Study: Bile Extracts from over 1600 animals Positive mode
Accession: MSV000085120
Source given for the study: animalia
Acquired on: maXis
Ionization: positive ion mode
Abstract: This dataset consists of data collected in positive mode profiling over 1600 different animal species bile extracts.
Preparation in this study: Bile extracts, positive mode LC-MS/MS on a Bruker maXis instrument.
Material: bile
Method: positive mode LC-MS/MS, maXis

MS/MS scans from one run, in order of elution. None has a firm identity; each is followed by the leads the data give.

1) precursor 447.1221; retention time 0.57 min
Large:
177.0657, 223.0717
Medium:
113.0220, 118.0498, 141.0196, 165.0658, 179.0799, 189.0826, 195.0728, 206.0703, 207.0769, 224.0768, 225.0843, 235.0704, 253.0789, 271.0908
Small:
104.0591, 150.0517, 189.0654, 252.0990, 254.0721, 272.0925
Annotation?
Mass differences fit C6H8O6 to 271.0908. Fragments with one fitting formula: 118.0498 C4H8NO3+. Candidate ion formulas, none certain: C21H23N2O7S+ (score 0.11, explains 100%).

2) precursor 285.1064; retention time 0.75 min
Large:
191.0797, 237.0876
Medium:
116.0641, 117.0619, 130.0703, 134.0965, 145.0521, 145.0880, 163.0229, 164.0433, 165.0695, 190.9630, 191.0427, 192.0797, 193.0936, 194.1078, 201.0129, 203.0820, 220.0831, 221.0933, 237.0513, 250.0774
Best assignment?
Fragments with one fitting formula: 134.0965 C9H12N+. Candidate ion formulas, none certain: C12H17N2O6+ (score 0.31, explains 77%).

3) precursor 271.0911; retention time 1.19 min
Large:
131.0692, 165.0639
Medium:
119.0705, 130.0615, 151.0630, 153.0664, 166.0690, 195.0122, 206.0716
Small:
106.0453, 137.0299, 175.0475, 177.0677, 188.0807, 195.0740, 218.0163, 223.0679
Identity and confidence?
Ion C11H15N2O6+, likely [M+H]+ of C11H14N2O6; structure open.
Peaks: m/z 165.0639 C8H9N2O2+ | m/z 153.0664 C7H9N2O2+ | m/z 131.0692 C6H11O3+ | m/z 119.0705 C5H11O3+
Structure candidates for C11H14N2O6 [M+H]+, most likely first: O=C(CO)NC(CO)C(O)c1ccc([N+](=O)[O-])cc1 (29%) | not listed (71%)

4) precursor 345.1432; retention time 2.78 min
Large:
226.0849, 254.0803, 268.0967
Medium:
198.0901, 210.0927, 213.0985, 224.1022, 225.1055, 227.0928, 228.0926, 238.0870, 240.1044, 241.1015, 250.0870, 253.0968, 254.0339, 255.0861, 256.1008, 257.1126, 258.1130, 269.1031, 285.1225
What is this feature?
Ion C18H21N2O5+, likely [M+H]+ of C18H20N2O5; structure open.
Peaks: m/z 285.1225 C16H17N2O3+ loss of C2H4O2 | m/z 268.0967 C16H14NO3+ loss of C2H7NO2 | m/z 258.1130 C15H16NO3+ loss of C3H5NO2 | m/z 257.1126 C11H17N2O5+ loss of C7H4 | m/z 254.0803 C15H12NO3+ loss of C3H9NO2 | m/z 253.0968 C15H13N2O2+ loss of C3H8O3 | m/z 250.0870 C16H12NO2+ loss of C2H9NO3 | m/z 238.0870 C15H12NO2+ | m/z 227.0928 C11H15O5+ | m/z 226.0849 C14H12NO2+ | m/z 210.0927 C14H12NO+ | m/z 198.0901 C13H12NO+

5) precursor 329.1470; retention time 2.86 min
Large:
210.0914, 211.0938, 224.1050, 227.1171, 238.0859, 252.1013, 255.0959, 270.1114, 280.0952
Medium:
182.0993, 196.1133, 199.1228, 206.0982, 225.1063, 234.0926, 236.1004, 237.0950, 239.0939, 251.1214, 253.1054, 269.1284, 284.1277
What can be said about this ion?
Mass differences fit CH3NO to 284.1277, C2H4O2 to 269.1284, C3H9NO2 to 238.0859.

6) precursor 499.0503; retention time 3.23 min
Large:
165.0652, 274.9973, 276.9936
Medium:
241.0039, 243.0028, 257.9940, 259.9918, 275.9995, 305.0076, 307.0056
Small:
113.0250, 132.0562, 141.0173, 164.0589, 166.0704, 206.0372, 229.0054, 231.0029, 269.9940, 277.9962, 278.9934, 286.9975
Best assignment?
Ion C17H21Cl2N2O11+, likely [M+H]+ of C17H20Cl2N2O11; structure open. Likely class: Fatty Acyls.
Peaks: m/z 165.0652 C8H9N2O2+
Structure candidates for C17H20Cl2N2O11 [M+H]+, most likely first: O=C(NC(CO)C(OC1OC(C(=O)O)C(O)C(O)C1O)c1ccc([N+](=O)[O-])cc1)C(Cl)Cl (22%) | Chloramphenicol glucuronide, O=C(NC(COC1OC(C(=O)O)C(O)C(O)C1O)C(O)c1ccc([N+](=O)[O-])cc1)C(Cl)Cl (20%) | not listed (58%)

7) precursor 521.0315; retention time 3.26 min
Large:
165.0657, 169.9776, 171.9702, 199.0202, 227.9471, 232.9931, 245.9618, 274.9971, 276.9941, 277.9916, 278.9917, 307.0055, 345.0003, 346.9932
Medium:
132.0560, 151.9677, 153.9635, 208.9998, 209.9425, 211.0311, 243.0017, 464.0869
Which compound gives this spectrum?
Ion C17H20Cl2N2NaO11+, likely [M+Na]+ of C17H20Cl2N2O11; structure open. Likely class: Fatty Acyls. Another ion of the same compound would help confirm this.
Peaks: m/z 227.9471 C5H4Cl2NO5+ | m/z 151.9677 C4H4Cl2NO+ | m/z 132.0560 C6H11ClN+

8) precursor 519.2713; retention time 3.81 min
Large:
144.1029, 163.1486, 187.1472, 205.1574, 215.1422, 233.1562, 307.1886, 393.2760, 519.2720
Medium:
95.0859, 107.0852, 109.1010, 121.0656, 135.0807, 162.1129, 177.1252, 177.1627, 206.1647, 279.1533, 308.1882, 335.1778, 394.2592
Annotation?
Fragments with one fitting formula: 163.1486 C12H19+, 144.1029 C7H14NO2+, 95.0859 C7H11+.

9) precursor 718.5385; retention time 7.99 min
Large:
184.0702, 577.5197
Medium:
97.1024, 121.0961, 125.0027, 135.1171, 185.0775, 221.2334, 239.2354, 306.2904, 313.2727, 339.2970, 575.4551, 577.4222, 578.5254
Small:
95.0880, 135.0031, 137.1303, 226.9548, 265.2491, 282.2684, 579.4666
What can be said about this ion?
Composition C39H77NO8P+; not identified further.

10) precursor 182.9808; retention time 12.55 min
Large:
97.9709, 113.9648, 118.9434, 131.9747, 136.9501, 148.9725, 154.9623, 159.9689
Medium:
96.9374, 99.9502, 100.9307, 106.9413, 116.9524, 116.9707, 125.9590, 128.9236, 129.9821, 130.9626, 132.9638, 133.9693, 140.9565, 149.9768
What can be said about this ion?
Reads as inorganic or metal-containing ion.
